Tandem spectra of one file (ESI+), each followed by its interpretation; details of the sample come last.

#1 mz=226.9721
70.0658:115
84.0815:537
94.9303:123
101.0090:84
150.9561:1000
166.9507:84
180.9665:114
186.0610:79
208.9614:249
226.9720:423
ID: Likely inorganic or metal-containing ion. (p = 0.80). Collision energy 27.5.

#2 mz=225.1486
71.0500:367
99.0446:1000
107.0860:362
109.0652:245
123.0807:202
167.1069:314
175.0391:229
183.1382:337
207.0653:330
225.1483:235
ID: Likely formula C13H20O3 ([M+H]+, ion C13H21O3+). (p = 0.81). Collision energy 27.5.
Fragment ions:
- 71.0500 = C4H7O+
- 99.0446 = C5H7O2+
- 107.0860 = C8H11+
- 109.0652 = C7H9O+
- 123.0807 = C8H11O+
- 167.1069 = C10H15O2+ (C3H6O lost)
- 183.1382 = C11H19O2+ (C2H2O lost)
- 225.1483 = precursor

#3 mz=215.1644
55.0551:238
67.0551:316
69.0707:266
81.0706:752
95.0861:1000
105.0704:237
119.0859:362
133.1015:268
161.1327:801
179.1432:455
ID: Likely formula C12H22O3 ([M+H]+, ion C12H23O3+). (p = 0.86). Collision energy 27.5.
Fragment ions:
- 55.0551 = C4H7+
- 67.0551 = C5H7+
- 69.0707 = C5H9+
- 81.0706 = C6H9+
- 95.0861 = C7H11+
- 105.0704 = C8H9+
- 119.0859 = C9H11+ (C3H12O3 lost)
- 133.1015 = C10H13+ (C2H10O3 lost)
- 161.1327 = C12H17+ (3 H2O lost)
- 179.1432 = C12H19O+ (2 H2O lost)

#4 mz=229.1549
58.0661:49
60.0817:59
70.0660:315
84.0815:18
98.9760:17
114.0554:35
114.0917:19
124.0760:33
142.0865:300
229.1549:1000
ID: Tentatively Tmap, CC(C(=O)N1CCCC1C(=O)[O-])[N+](C)(C)C (C11H21N2O3, [M]+). Class: Carboxylic acids and derivatives. (p = 0.69). Collision energy 27.5.
Fragment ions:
- 58.0661 = C3H8N+
- 60.0817 = C3H10N+
- 70.0660 = C4H8N+
- 84.0815 = C5H10N+
- 114.0554 = C5H8NO2+
- 114.0917 = C6H12NO+
- 124.0760 = C7H10NO+
- 142.0865 = C7H12NO2+ (C4H9NO lost)
- 229.1549 = precursor
Possible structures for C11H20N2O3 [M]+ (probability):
- Tmap, CC(C(=O)N1CCCC1C(=O)[O-])[N+](C)(C)C, p=69%
- none of these, p=31%

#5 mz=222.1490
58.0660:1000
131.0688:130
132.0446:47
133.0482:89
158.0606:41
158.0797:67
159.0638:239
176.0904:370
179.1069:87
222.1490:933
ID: Best ion formula, uncertain: C13H20NO2+. (p = 0.86). Collision energy 27.5.
Fragment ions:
- 58.0660 = C3H8N+
- 179.1069 = C11H15O2+ (C2H5N lost)
- 222.1490 = precursor

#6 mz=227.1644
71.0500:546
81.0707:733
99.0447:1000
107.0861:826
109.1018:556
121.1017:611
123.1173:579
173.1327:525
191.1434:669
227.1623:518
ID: Mass differences fit 2 H2O to 191.1434, 3 H2O to 173.1327. Low-mass fragments fit 123.1173 C9H15+, 121.1017 C9H13+, 109.1018 C8H13+, 107.0861 C8H11+, 99.0447 C5H7O2+. Collision energy 27.5.

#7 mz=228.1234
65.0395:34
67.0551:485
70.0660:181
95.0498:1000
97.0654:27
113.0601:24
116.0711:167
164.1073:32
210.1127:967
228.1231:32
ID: Likely formula C11H17NO4 ([M+H]+, ion C11H18NO4+). Class: Carboxylic acids and derivatives. (p = 0.77). Collision energy 27.5.
Fragment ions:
- 67.0551 = C5H7+
- 70.0660 = C4H8N+
- 95.0498 = C6H7O+
- 116.0711 = C5H10NO2+
- 210.1127 = C11H16NO3+ (H2O lost)
- 228.1231 = precursor

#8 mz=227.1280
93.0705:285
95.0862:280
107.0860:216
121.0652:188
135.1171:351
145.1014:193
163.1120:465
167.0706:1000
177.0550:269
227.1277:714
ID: Likely formula C12H18O4 ([M+H]+, ion C12H19O4+). (p = 0.86). Collision energy 27.5.
Fragment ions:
- 93.0705 = C7H9+
- 95.0862 = C7H11+
- 107.0860 = C8H11+
- 121.0652 = C8H9O+
- 135.1171 = C10H15+ (C2H4O4 lost)
- 145.1014 = C11H13+ (CH6O4 lost)
- 163.1120 = C11H15O+ (CH2O2 + H2O lost)
- 167.0706 = C9H11O3+ (C3H8O lost)
- 227.1277 = precursor

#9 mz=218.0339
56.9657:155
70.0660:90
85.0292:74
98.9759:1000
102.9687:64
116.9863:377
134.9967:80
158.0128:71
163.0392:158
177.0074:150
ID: Likely inorganic or metal-containing ion. (p = 0.80). Collision energy 27.5.

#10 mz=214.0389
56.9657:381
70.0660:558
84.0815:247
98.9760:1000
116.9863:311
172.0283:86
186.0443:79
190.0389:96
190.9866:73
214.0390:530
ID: Reads as calcium adduct ion (CaC7H12NO4+). (p = 0.66). Collision energy 27.5.

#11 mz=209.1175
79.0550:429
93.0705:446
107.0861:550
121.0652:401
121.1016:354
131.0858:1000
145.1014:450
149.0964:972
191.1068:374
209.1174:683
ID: Tentatively 12-hydroxyjasmonic acid, O=C(O)CC1CCC(=O)C1CC=CCCO or a related isomer (C12H18O4, [M+H-H2O]+). (p = 0.64). Collision energy 27.5.
Fragment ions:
- 79.0550 = C6H7+
- 93.0705 = C7H9+
- 107.0861 = C8H11+
- 121.0652 = C8H9O+ (C4H8O2 lost)
- 121.1016 = C9H13+ (C3H4O3 lost)
- 131.0858 = C10H11+ (C2H6O3 lost)
- 145.1014 = C11H13+ (CH2O2 + H2O lost)
- 149.0964 = C10H13O+ (C2H4O2 lost)
- 191.1068 = C12H15O2+ (H2O lost)
- 209.1174 = precursor
Possible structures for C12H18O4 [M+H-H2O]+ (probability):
- 12-hydroxyjasmonic acid, O=C(O)CC1CCC(=O)C1CC=CCCO, p=23%
- 4'-hydroxyjasmonic acid, CC(O)C=CCC1C(=O)CCC1CC(=O)O, p=6%
- none of these, p=71%

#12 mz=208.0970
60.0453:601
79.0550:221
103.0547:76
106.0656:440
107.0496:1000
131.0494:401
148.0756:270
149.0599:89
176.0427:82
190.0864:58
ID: Tentatively 3-acetamido-3-phenylpropanoic acid, CC(=O)NC(CC(=O)O)c1ccccc1 (C11H13NO3, [M+H]+). (p = 0.61). Collision energy 27.5.
Fragment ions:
- 60.0453 = C2H6NO+
- 79.0550 = C6H7+
- 103.0547 = C8H7+
- 106.0656 = C7H8N+
- 107.0496 = C7H7O+
- 131.0494 = C9H7O+ (C2H7NO2 lost)
- 148.0756 = C9H10NO+ (C2H4O2 lost)
- 149.0599 = C9H9O2+ (C2H5NO lost)
- 190.0864 = C11H12NO2+ (H2O lost)
Possible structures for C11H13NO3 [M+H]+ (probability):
- 3-acetamido-3-phenylpropanoic acid, CC(=O)NC(CC(=O)O)c1ccccc1, p=61%
- none of these, p=39%

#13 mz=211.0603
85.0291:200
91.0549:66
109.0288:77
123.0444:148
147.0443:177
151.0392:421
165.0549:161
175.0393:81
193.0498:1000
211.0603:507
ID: Tentatively 2,4-diacetylphloroglucinol, CC(=O)c1c(O)cc(O)c(C(C)=O)c1O (C10H10O5, [M+H]+). Class: Organooxygen compounds. (p = 0.58). Collision energy 27.5.
Fragment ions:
- 85.0291 = C4H5O2+
- 91.0549 = C7H7+
- 109.0288 = C6H5O2+
- 123.0444 = C7H7O2+ (C3H4O3 lost)
- 147.0443 = C9H7O2+ (CH2O2 + H2O lost)
- 151.0392 = C8H7O3+ (C2H4O2 lost)
- 165.0549 = C9H9O3+ (CH2O2 lost)
- 175.0393 = C10H7O3+ (2 H2O lost)
- 193.0498 = C10H9O4+ (H2O lost)
- 211.0603 = precursor
Possible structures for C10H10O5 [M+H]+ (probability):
- 2,4-diacetylphloroglucinol, CC(=O)c1c(O)cc(O)c(C(C)=O)c1O, p=58%
- 3,5-diacetyl-4-hydroxy-6-methylpyran-2-one, CC(=O)c1c(C)oc(=O)c(C(C)=O)c1O, p=6%
- none of these, p=36%

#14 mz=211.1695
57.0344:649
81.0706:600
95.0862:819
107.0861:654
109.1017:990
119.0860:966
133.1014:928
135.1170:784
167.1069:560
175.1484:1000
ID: Likely formula C13H22O2 ([M+H]+, ion C13H23O2+). (p = 0.90). Collision energy 27.5.
Fragment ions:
- 57.0344 = C3H5O+
- 81.0706 = C6H9+
- 95.0862 = C7H11+
- 107.0861 = C8H11+
- 109.1017 = C8H13+
- 133.1014 = C10H13+ (C3H10O2 lost)
- 135.1170 = C10H15+ (C3H8O2 lost)
- 167.1069 = C10H15O2+ (C3H8 lost)
- 175.1484 = C13H19+ (2 H2O lost)

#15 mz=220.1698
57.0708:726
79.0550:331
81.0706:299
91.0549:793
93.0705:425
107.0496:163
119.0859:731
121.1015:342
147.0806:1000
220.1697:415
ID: Probably FA 10:4 amide of isobutylamine, C14H21NO, as [M+H]+. (p = 0.80). Collision energy 27.5.
Fragment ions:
- 57.0708 = C4H9+
- 79.0550 = C6H7+
- 81.0706 = C6H9+
- 91.0549 = C7H7+
- 93.0705 = C7H9+
- 107.0496 = C7H7O+
- 119.0859 = C9H11+
- 121.1015 = C9H13+ (C5H9NO lost)
- 147.0806 = C10H11O+ (C4H11N lost)
- 220.1697 = precursor

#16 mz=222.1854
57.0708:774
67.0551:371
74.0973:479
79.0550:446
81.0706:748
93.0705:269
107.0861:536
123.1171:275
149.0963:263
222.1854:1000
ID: Likely formula C14H23NO ([M+H]+, ion C14H24NO+). (p = 0.87). Collision energy 27.5.
Fragment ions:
- 57.0708 = C4H9+
- 67.0551 = C5H7+
- 74.0973 = C4H12N+
- 79.0550 = C6H7+
- 81.0706 = C6H9+
- 93.0705 = C7H9+
- 107.0861 = C8H11+
- 123.1171 = C9H15+ (C5H9NO lost)
- 149.0963 = C10H13O+ (C4H11N lost)
- 222.1854 = precursor

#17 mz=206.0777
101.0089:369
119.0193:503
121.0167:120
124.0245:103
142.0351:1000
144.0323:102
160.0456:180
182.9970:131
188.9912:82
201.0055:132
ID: Reads as magnesium adduct ion (MgC8H12N3O2+). (p = 0.63). Collision energy 27.5.

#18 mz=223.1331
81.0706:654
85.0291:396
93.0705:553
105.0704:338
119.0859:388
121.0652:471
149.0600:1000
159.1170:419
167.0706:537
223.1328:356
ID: Mass differences fit C4H8 to 167.0706, CH2O2 + H2O to 159.1170. Low-mass fragments fit 159.1170 C12H15+, 121.0652 C8H9O+, 119.0859 C9H11+, 105.0704 C8H9+, 93.0705 C7H9+, 85.0291 C4H5O2+, 81.0706 C6H9+. Collision energy 27.5.

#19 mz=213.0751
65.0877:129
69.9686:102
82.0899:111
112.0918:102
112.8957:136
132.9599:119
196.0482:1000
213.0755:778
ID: Formula candidates: C9H10N4NaO+ (score 0.18, explains 33%). Mass differences fit NH3 to 196.0482. Collision energy 27.5.

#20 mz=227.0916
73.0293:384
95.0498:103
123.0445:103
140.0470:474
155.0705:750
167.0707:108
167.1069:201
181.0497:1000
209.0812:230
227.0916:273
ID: Tentatively COc1cc(C(=O)CCO)cc(OC)c1O (C11H14O5, [M+H]+). Class: Organooxygen compounds. (p = 0.66). Collision energy 27.5.
Fragment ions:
- 73.0293 = C3H5O2+
- 95.0498 = C6H7O+
- 123.0445 = C7H7O2+
- 140.0470 = C7H8O3+•
- 155.0705 = C8H11O3+ (C3H4O2 lost)
- 167.0707 = C9H11O3+ (C2H4O2 lost)
- 181.0497 = C9H9O4+ (C2H6O lost)
- 209.0812 = C11H13O4+ (H2O lost)
- 227.0916 = precursor
Possible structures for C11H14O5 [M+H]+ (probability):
- COc1cc(C(=O)CCO)cc(OC)c1O, p=66%
- none of these, p=34%

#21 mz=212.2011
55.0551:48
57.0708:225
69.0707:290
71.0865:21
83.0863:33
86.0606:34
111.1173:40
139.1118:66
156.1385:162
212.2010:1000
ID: A weak lead: FA 9:1 amide of isobutylamine, C13H25NO, [M+H]+. (p = 0.52). Collision energy 27.5.
Fragment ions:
- 55.0551 = C4H7+
- 57.0708 = C4H9+
- 69.0707 = C5H9+
- 71.0865 = C5H11+
- 83.0863 = C6H11+
- 86.0606 = C4H8NO+
- 111.1173 = C8H15+
- 139.1118 = C9H15O+ (C4H11N lost)
- 156.1385 = C9H18NO+ (C4H8 lost)
- 212.2010 = precursor

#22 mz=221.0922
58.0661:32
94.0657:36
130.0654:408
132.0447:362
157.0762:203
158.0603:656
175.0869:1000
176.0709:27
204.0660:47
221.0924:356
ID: Tentatively Oxindolylalanine, NC(CC1C(=O)Nc2ccccc21)C(=O)O (C11H12N2O3, [M+H]+). Class: Indoles and derivatives. (p = 0.64). Collision energy 27.5.
Fragment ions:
- 130.0654 = C9H8N+ (C2H5NO3 lost)
- 132.0447 = C8H6NO+ (C3H7NO2 lost)
- 157.0762 = C10H9N2+ (CH2O2 + H2O lost)
- 158.0603 = C10H8NO+ (CH5NO2 lost)
- 175.0869 = C10H11N2O+ (CH2O2 lost)
- 204.0660 = C11H10NO3+ (NH3 lost)
- 221.0924 = precursor
Possible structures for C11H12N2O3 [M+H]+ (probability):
- Oxindolylalanine, NC(CC1C(=O)Nc2ccccc21)C(=O)O, p=64%
- O=C(O)C1CC2c3ccccc3NOC2N1, p=4%
- 2-(3-amino-2-oxo-3,4-dihydro-1H-quinolin-4-yl)acetic acid, NC1C(=O)Nc2ccccc2C1CC(=O)O, p=4%
- O=C(O)C1CC2(O)c3ccccc3NC2N1, p=3%
- none of these, p=25%

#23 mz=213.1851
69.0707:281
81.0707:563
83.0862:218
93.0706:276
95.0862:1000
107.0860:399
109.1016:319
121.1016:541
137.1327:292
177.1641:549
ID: Mass differences fit 2 H2O to 177.1641. Low-mass fragments fit 137.1327 C10H17+, 109.1016 C8H13+, 95.0862 C7H11+, 83.0862 C6H11+. Collision energy 27.5.

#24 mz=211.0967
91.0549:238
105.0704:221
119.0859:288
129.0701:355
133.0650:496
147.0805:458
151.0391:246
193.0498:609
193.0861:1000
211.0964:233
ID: Likely formula C11H14O4 ([M+H]+, ion C11H15O4+). (p = 0.84). Collision energy 27.5.
Fragment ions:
- 91.0549 = C7H7+
- 105.0704 = C8H9+
- 119.0859 = C9H11+ (C2H4O4 lost)
- 129.0701 = C10H9+ (CH6O4 lost)
- 133.0650 = C9H9O+ (C2H6O3 lost)
- 147.0805 = C10H11O+ (CH2O2 + H2O lost)
- 151.0391 = C8H7O3+ (C3H8O lost)
- 193.0861 = C11H13O3+ (H2O lost)
- 211.0964 = precursor

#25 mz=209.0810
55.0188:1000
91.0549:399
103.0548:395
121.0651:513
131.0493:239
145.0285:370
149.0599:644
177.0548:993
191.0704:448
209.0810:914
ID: Likely Sinapaldehyde, COc1cc(C=CC=O)cc(OC)c1O (C11H12O4, [M+H]+). Class: Phenols. (p = 0.83). Collision energy 27.5.
Fragment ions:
- 55.0188 = C3H3O+
- 91.0549 = C7H7+ benzyl/tropylium
- 103.0548 = C8H7+
- 121.0651 = C8H9O+ (C3H4O3 lost)
- 131.0493 = C9H7O+ (C2H6O3 lost)
- 145.0285 = C9H5O2+ (C2H8O2 lost)
- 149.0599 = C9H9O2+ (C2H4O2 lost)
- 177.0548 = C10H9O3+ feruloyl acylium
- 191.0704 = C11H11O3+ (H2O lost)
- 209.0810 = precursor
Possible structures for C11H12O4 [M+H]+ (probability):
- Sinapaldehyde, COc1cc(C=CC=O)cc(OC)c1O, p=83%
- none of these, p=17%

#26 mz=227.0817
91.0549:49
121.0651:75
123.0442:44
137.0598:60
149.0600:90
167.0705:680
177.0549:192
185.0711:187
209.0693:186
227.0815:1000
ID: Best ion formula, uncertain: C13H11N2O2+. Collision energy 27.5.

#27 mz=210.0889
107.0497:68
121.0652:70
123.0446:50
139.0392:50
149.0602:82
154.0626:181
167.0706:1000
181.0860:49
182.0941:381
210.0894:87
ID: Formula candidates: C7H17NO4P+ (score 0.31, explains 90%). Mass differences fit CO to 182.0941. Low-mass fragments fit 121.0652 C8H9O+, 107.0497 C7H7O+. Collision energy 27.5.

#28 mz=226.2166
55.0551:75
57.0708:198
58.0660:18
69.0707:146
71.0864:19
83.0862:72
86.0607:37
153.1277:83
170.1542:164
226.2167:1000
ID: A weak lead: FA 10:1 amide of isobutylamine, C14H27NO, [M+H]+. (p = 0.55). Collision energy 27.5.
Fragment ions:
- 55.0551 = C4H7+
- 57.0708 = C4H9+
- 58.0660 = C3H8N+
- 69.0707 = C5H9+
- 71.0864 = C5H11+
- 83.0862 = C6H11+
- 86.0607 = C4H8NO+
- 153.1277 = C10H17O+ (C4H11N lost)
- 170.1542 = C10H20NO+ (C4H8 lost)
- 226.2167 = precursor

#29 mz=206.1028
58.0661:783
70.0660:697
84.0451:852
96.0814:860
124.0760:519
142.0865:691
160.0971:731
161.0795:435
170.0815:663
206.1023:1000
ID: Tentatively 2-(2-hydroxypropylamino)pentanedioic acid, CC(O)CNC(CCC(=O)O)C(=O)O (C8H15NO5, [M+H]+). Class: Carboxylic acids and derivatives. (p = 0.52). Collision energy 27.5.
Fragment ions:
- 58.0661 = C3H8N+
- 70.0660 = C4H8N+
- 84.0451 = C4H6NO+
- 96.0814 = C6H10N+
- 124.0760 = C7H10NO+ (CH6O4 lost)
- 142.0865 = C7H12NO2+ (CH2O2 + H2O lost)
- 160.0971 = C7H14NO3+ (CH2O2 lost)
- 170.0815 = C8H12NO3+ (2 H2O lost)
- 206.1023 = precursor
Possible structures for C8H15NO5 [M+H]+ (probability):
- 2-(2-hydroxypropylamino)pentanedioic acid, CC(O)CNC(CCC(=O)O)C(=O)O, p=52%
- CCC(NC(C(=O)O)C(C)O)C(=O)O, p=9%
- none of these, p=39%

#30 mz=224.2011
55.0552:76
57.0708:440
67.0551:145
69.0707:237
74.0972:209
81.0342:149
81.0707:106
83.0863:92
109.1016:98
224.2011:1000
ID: Probably FA 10:2 amide of isobutylamine, C14H25NO, as [M+H]+. (p = 0.78). Collision energy 27.5.
Fragment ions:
- 55.0552 = C4H7+
- 57.0708 = C4H9+
- 67.0551 = C5H7+
- 69.0707 = C5H9+
- 74.0972 = C4H12N+
- 81.0342 = C5H5O+
- 81.0707 = C6H9+
- 83.0863 = C6H11+
- 109.1016 = C8H13+
- 224.2011 = precursor

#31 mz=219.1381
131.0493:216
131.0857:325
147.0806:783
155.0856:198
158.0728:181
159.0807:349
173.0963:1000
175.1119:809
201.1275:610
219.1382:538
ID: Tentatively 3-(2,2-dimethylchromen-6-yl)propan-1-ol, CC1(C)C=Cc2cc(CCCO)ccc2O1 or a related isomer (C14H18O2, [M+H]+). (p = 0.50). Collision energy 27.5.
Fragment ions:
- 131.0493 = C9H7O+ (C5H12O lost)
- 131.0857 = C10H11+ (C4H8O2 lost)
- 147.0806 = C10H11O+ (C4H8O lost)
- 155.0856 = C12H11+ (C2H8O2 lost)
- 158.0728 = C11H10O+•
- 159.0807 = C11H11O+ (C3H8O lost)
- 173.0963 = C12H13O+ (C2H6O lost)
- 175.1119 = C12H15O+ (C2H4O lost)
- 201.1275 = C14H17O+ (H2O lost)
- 219.1382 = precursor
Possible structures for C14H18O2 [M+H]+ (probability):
- 3-(2,2-dimethylchromen-6-yl)propan-1-ol, CC1(C)C=Cc2cc(CCCO)ccc2O1, p=36%
- none of these, p=64%

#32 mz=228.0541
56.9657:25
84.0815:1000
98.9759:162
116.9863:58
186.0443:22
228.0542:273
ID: Formula candidates: C10H11KN3O+ (score 0.26, explains 59%); C6H14NO6S+ (score 0.11, explains 53%); C9H11ClN3O2+ (score 0.08, explains 64%). Low-mass fragments fit 84.0815 C5H10N+. Possible markers: 84.0815 (lysine or pipecolate immonium). Collision energy 27.5.

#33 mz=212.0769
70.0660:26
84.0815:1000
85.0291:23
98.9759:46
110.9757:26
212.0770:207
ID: Formula candidates: C6H14NO7+ (score 0.82, explains 49%). Collision energy 27.5.

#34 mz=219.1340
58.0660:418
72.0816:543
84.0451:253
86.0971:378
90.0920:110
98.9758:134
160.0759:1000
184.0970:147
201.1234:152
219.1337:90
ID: Likely formula C9H18N2O4 ([M+H]+, ion C9H19N2O4+). Class: Carboxylic acids and derivatives. (p = 0.95). Collision energy 27.5.
Fragment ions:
- 58.0660 = C3H8N+
- 72.0816 = C4H10N+
- 84.0451 = C4H6NO+
- 86.0971 = C5H12N+
- 90.0920 = C4H12NO+
- 184.0970 = C9H14NO3+ (H2O + NH3 lost)
- 201.1234 = C9H17N2O3+ (H2O lost)
- 219.1337 = precursor

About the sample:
Study organism: Zanthoxylum armatum
MS platform: Q Exactive
Dataset: Reference metabolome of Zanthoxylum armatum, several tissues, redundant spectra removed
